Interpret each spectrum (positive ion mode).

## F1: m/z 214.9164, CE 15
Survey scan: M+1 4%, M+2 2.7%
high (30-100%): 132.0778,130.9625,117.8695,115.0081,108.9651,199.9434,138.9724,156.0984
Reads as inorganic or metal-containing ion. A better scan would help confirm this. tR 0.6 min.

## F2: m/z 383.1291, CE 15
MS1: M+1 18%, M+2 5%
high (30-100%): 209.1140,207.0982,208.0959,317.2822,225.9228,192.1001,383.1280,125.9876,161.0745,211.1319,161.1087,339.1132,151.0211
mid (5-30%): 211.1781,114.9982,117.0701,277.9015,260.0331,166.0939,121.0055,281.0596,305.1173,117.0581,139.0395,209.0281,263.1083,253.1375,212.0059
Mass differences fit C6H8O6 to 207.0982. Fragments with one fitting formula: 117.0701 C9H9+. tR 2.7 min.

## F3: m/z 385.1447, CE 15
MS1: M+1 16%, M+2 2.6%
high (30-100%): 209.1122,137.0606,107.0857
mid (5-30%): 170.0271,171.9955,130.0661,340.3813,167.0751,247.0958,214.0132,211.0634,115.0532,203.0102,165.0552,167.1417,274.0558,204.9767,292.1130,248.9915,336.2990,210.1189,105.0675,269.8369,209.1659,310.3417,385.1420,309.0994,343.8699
Mass differences fit C6H8O6 to 209.1122. Fragments with one fitting formula: 130.0661 C9H8N+, 107.0857 C8H11+. Commonly read as 130.0661 (indole methylene), though other structures fit. tR 4.2 min.

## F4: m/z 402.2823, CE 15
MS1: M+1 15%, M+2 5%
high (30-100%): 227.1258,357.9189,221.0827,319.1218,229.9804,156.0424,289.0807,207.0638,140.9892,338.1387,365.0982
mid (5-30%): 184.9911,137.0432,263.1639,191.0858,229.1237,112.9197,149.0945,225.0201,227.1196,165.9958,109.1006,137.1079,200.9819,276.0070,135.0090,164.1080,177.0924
Fragments with one fitting formula: 164.1080 C10H14NO+, 137.1079 C8H13N2+. tR 6.3 min.

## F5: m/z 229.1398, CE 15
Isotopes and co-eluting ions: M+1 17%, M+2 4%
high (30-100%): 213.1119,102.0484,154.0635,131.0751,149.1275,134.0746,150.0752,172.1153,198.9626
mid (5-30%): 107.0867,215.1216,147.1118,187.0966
Fragments with one fitting formula: 149.1275 C6H17N2O2+, 107.0867 C8H11+. tR 10.8 min.

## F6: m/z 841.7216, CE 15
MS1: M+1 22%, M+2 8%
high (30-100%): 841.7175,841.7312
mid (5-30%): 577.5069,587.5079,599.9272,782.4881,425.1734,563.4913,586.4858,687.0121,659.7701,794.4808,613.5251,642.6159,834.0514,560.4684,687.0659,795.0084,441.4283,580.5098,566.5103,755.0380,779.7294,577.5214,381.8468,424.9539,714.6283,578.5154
Tentative composition C52H98NaO6+. Another ion of the same compound would help confirm this. tR 12.5 min.

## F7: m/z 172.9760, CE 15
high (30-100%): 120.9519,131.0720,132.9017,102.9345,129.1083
Reads as inorganic or metal-containing ion. A better scan would help confirm this. The spectrum may be mixed. tR 14.0 min.

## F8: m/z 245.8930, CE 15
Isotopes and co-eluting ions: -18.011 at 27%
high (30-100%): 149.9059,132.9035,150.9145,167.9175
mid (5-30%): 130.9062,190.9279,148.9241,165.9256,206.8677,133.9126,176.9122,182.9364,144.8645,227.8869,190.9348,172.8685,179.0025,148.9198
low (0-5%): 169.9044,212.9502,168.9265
Reads as inorganic or metal-containing ion. tR 14.4 min.

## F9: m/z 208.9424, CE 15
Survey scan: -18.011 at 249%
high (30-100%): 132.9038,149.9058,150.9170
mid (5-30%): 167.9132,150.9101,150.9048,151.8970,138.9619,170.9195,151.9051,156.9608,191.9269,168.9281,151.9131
Reads as inorganic or metal-containing ion. tR 14.9 min.

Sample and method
Mass spectrometer: Waters SYNAPT G2-S
